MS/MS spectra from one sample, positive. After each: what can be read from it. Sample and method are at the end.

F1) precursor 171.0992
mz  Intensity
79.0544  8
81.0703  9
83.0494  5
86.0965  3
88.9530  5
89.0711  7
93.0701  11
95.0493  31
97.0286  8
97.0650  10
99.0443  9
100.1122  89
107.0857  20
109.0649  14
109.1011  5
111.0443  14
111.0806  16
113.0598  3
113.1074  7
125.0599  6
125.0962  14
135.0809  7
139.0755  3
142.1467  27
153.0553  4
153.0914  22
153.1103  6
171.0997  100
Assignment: Tentative composition C7H16NaO3+. This ion alone may not settle the call. tR 3.4 min.

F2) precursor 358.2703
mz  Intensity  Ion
89.0598  3
96.0808  4  C6H10N+
100.1122  19  C6H14N+
103.0391  8  C4H7O3+
114.0915  37  C6H12NO+
189.0916  5  C12H13O2+ (loss of C6H23N3O2)
209.1650  10  C12H21N2O+ (loss of C6H15NO3)
215.1074  4
227.1754  7  C12H23N2O2+ (loss of C6H13NO2)
228.1593  14  C12H22NO3+ (loss of C6H14N2O)
231.1019  5
245.1862  10  C12H25N2O3+ (loss of C6H11NO)
249.1129  4
259.0966  7
277.1074  10
287.0914  4
287.1278  3
295.1195  7
305.1022  14
305.1385  6
322.2491  3  C18H32N3O2+ (loss of 2 H2O)
323.1132  20
323.1494  5
340.1407  3
340.2586  5  C18H34N3O3+ (loss of H2O)
341.1242  14
341.2434  6  C18H33N2O4+ (loss of NH3)
358.2703  100  C18H36N3O4+ (precursor)
Assignment: Tentatively 6-[6-(6-aminohexanoylamino)hexanoylamino]hexanoic acid, NCCCCCC(=O)NCCCCCC(=O)NCCCCCC(=O)O (C18H35N3O4, [M+H]+). (p = 0.53). tR 3.4 min.
Candidates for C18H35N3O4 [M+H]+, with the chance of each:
6-[6-(6-aminohexanoylamino)hexanoylamino]hexanoic acid, NCCCCCC(=O)NCCCCCC(=O)NCCCCCC(=O)O, p=0.53
not listed, p=0.47

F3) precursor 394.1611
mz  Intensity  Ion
84.0447  3
95.0605  11  C5H7N2+
96.0445  59  C5H6NO+
109.0761  9  C6H9N2+
113.0711  23  C5H9N2O+
114.0551  8  C5H8NO2+
125.0711  49  C6H9N2O+
137.0711  51  C7H9N2O+
138.0551  44  C7H8NO2+
155.0816  100  C7H11N2O2+
167.0817  78  C8H11N2O2+
178.0979  12  C9H12N3O+
179.0823  8  C9H11N2O2+
196.1082  36  C9H14N3O2+ (loss of C9H10O5)
197.0924  80  C9H13N2O3+ (loss of C9H11NO4)
238.1190  18  C11H16N3O3+ (loss of C7H8O4)
256.1294  38  C11H18N3O4+ (loss of C7H6O3)
376.1414  8
377.1275  5
Assignment: Tentative composition C18H24N3O7+. (p = 0.60). tR 3.4 min.

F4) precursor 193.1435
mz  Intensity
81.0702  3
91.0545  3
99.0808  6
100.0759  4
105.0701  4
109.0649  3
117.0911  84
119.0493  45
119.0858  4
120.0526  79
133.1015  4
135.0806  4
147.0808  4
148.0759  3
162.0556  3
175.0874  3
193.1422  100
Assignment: Ion C9H21O4+, likely [M+H]+ of C9H20O4; structure open. tR 3.4 min.

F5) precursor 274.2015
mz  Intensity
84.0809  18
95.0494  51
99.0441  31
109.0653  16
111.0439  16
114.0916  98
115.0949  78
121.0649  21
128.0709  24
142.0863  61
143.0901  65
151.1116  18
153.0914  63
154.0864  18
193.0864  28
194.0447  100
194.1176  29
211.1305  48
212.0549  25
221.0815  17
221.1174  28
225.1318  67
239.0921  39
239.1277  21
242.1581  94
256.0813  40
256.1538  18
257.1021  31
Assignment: Tentative composition C14H28NO4+. A better scan would help confirm this. tR 3.4 min.

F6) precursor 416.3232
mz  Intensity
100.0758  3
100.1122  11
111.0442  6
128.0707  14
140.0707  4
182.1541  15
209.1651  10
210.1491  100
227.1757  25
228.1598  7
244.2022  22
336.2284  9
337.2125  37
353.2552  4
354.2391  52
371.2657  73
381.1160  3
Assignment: Losses from the precursor: C2H7N to 371.2657. Low-mass fragments fit 128.0707 C6H10NO2+, 111.0442 C6H7O2+, 100.1122 C6H14N+. tR 3.5 min.

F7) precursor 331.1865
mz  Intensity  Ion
110.0601  8  C6H8NO+
111.0441  4  C6H7O2+
114.0915  100  C6H12NO+
164.0704  5  C9H10NO2+ (loss of C6H17NO4)
182.0814  38  C9H12NO3+ (loss of C6H15NO3)
200.0920  32  C9H14NO4+ (loss of C6H13NO2)
214.1443  4
224.1282  3
242.1390  16  C12H20NO4+ (loss of C3H7NO2)
313.1791  8
Assignment: Tentatively O=C(O)CCCNC(=O)CCCCCC(=O)NCCCC(=O)O or a related isomer (C15H26N2O6, [M+H]+). (p = 0.51). tR 3.5 min.

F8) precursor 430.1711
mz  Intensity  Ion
119.0702  26  C5H11O3+
141.0550  49  C7H9O3+
205.1063  41  C9H17O5+
223.1445  83
241.1228  22  C16H17O2+ (loss of C3H11NO8)
257.1181  24  C16H17O3+ (loss of C3H11NO7)
271.0968  22  C16H15O4+ (loss of C3H13NO6)
285.1130  34  C17H17O4+ (loss of C2H11NO6)
303.1233  40  C17H19O5+ (loss of C2H9NO5)
313.1076  31  C18H17O5+ (loss of CH11NO5)
313.1440  22
317.1024  22  C17H17O6+ (loss of C2H11NO4)
331.0808  22  C17H15O7+ (loss of C2H13NO3)
331.1183  60  C18H19O6+ (loss of CH9NO4)
335.1131  26  C17H19O7+ (loss of C2H9NO3)
349.0917  38  C17H17O8+ (loss of C2H11NO2)
349.1293  60  C18H21O7+ (loss of CH7NO3)
350.2074  72
359.1125  47  C19H19O7+ (loss of H9NO3)
367.0999  34
367.1400  32  C18H23O8+ (loss of CH5NO2)
367.2343  100
377.0852  28
377.1235  88  C19H21O8+ (loss of 2 H2O + NH3)
377.1617  24
395.0955  52
395.1355  95
413.1487  34
Assignment: Ion C19H28NO10+, likely [M+NH4]+ of C19H24O10; structure open. (p = 0.98). tR 3.5 min.

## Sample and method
Source given for the study: environmental samples
MS platform: Q Exactive
Study design: Environmental dissolved organic matter (DOM) samples were collected from coral reefs in Mo'orea, Polynesia in 2021, apparently in a diel sampling design.
Material: reef water dissolved organic matter
Setting: coral reef
Data set: Moorea2021 Diel PearlJam Recharge
Tags: Coral reefs, DOM
